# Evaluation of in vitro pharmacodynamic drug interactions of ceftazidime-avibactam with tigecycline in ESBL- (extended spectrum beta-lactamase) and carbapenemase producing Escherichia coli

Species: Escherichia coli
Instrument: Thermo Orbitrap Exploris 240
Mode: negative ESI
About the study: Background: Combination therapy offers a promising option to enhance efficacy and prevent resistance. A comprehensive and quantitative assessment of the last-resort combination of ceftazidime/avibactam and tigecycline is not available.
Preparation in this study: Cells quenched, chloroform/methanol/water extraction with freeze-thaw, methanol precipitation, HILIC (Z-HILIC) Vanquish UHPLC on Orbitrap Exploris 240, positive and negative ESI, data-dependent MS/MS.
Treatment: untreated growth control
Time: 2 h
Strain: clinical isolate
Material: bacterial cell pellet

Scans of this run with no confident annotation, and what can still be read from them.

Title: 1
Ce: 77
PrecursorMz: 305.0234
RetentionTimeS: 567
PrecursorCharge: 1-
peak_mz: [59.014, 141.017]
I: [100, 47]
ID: Probably not a sample metabolite as such: salt cluster ion, C8H12O8Na3-. A better scan would help confirm this.

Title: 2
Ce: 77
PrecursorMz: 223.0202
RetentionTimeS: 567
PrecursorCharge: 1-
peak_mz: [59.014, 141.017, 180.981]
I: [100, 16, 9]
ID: Probably not a sample metabolite as such: salt cluster ion, C6H9O6Na2-.

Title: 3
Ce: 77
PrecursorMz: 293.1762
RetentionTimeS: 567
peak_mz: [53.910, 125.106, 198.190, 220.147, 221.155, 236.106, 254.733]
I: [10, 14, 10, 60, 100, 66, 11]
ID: Tentative formulas, best first: C17H25O4- 0.81. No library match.

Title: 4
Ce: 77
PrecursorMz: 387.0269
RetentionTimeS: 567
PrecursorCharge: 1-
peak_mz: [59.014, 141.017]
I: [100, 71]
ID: Probably not a sample metabolite as such: salt cluster ion, C10H15O10Na4-. A better scan would help confirm this.

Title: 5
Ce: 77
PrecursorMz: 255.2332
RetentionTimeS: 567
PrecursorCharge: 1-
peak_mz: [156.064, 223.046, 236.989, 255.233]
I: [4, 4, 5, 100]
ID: Ion formula C16H31O2-; adduct and structure open.

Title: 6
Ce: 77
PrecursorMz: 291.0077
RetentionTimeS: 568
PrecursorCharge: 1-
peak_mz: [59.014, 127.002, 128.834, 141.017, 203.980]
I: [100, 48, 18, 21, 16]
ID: Ion formula C7H14Cl2N2O4P-; adduct and structure open. A better scan would help confirm this. Some main peaks are unassigned, so the spectrum may be mixed.

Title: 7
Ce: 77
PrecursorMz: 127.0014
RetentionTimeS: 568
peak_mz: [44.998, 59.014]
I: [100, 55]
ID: Probably not a sample metabolite as such: salt cluster ion, C3H4O4Na-.

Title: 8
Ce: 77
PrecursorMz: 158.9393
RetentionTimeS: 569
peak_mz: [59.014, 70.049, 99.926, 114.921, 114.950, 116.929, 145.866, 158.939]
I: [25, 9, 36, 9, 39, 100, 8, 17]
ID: Reads as inorganic or metal-containing ion.

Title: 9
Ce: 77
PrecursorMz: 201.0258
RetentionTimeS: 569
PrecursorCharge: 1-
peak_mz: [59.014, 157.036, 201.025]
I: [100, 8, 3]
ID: Tentative formulas, best first: C5H13O4S2- 0.12. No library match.

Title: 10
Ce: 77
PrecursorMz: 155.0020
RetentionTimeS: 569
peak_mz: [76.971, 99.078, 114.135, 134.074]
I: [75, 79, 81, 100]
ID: Ion formula probably C3H7O5S-. A better scan would help confirm this.

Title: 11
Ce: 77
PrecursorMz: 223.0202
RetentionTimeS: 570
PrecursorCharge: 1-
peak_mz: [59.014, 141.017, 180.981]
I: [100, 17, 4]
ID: Probably not a sample metabolite as such: salt cluster ion, C6H9O6Na2-.

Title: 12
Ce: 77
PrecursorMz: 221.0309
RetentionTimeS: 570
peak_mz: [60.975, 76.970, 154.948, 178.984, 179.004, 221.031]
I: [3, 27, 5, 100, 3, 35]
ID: Reads as inorganic or metal-containing ion.

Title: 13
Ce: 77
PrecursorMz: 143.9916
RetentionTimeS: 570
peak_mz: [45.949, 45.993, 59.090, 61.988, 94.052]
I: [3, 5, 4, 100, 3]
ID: Probably not a sample metabolite as such: salt cluster ion, C2H3NO5Na-. A better scan would help confirm this.

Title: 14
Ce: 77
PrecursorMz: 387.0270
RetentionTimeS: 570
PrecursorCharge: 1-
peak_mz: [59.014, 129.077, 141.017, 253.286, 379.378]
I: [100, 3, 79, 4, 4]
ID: Probably not a sample metabolite as such: salt cluster ion, C10H15O10Na4-. A better scan would help confirm this.

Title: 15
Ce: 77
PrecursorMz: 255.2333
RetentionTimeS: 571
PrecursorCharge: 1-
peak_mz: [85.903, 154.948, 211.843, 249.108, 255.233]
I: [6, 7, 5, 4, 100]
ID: Ion formula C16H31O2-; adduct and structure open.

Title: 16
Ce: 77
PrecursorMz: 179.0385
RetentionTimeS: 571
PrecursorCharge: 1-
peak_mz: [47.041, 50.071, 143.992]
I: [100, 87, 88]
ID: Ion formula probably C6H11O4S-. This ion alone may not settle the call. Some main peaks are unassigned, so the spectrum may be mixed.

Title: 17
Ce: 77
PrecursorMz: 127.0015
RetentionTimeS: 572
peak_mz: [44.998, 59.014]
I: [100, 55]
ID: Probably not a sample metabolite as such: salt cluster ion, C3H4O4Na-. A better scan would help confirm this.

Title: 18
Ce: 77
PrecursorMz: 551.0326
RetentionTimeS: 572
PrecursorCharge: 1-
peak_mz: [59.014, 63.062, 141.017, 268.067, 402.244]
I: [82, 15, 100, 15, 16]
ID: Probably not a sample metabolite as such: salt cluster ion, C14H21O14Na6-. A better scan would help confirm this.

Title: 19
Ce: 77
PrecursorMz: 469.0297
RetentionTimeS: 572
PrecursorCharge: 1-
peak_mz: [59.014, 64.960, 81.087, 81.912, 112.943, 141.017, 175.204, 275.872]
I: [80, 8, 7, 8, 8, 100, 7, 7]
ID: Probably not a sample metabolite as such: salt cluster ion, C12H18O12Na5-. A better scan would help confirm this.

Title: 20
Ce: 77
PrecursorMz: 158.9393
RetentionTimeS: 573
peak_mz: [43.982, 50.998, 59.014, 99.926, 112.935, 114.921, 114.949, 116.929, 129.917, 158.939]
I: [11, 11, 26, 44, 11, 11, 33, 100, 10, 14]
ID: Reads as inorganic or metal-containing ion.

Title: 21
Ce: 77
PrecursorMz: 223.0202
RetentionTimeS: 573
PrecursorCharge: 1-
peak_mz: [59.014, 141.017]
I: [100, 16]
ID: Probably not a sample metabolite as such: salt cluster ion, C6H9O6Na2-.

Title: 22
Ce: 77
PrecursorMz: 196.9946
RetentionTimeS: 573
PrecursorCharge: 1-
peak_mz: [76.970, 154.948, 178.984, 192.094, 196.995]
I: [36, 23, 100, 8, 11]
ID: Reads as inorganic or metal-containing ion. A better scan would help confirm this.

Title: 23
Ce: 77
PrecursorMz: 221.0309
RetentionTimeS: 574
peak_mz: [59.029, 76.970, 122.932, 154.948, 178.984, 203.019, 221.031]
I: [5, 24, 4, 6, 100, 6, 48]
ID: Reads as inorganic or metal-containing ion.

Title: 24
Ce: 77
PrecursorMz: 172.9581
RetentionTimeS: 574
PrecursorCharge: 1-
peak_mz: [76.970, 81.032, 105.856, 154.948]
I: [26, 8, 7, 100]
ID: Reads as inorganic or metal-containing ion.

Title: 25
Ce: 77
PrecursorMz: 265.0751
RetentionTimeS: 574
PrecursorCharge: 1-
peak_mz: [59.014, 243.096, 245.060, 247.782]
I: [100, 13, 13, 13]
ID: Ion formula probably C10H17O6S-.

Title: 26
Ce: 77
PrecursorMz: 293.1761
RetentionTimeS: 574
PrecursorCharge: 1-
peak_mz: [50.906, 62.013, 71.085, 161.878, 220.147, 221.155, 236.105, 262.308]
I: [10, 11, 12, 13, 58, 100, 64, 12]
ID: Tentative formulas, best first: C17H25O4- 0.81. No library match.

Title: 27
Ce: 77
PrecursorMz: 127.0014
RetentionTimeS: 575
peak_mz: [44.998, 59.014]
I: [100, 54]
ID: Probably not a sample metabolite as such: salt cluster ion, C3H4O4Na-. A better scan would help confirm this.

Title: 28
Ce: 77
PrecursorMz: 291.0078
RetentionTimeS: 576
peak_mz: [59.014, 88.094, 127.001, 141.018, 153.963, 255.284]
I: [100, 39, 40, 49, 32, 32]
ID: Ion formula C7H14Cl2N2O4P-; adduct and structure open. A better scan would help confirm this. Some main peaks are unassigned, so the spectrum may be mixed.

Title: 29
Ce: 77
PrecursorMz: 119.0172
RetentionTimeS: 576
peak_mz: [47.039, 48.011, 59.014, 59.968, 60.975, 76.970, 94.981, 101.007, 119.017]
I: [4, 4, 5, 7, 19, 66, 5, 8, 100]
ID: Mass differences fit H2O to 101.007, C3H6 to 76.970. Ion formula probably C4H7O2S-.
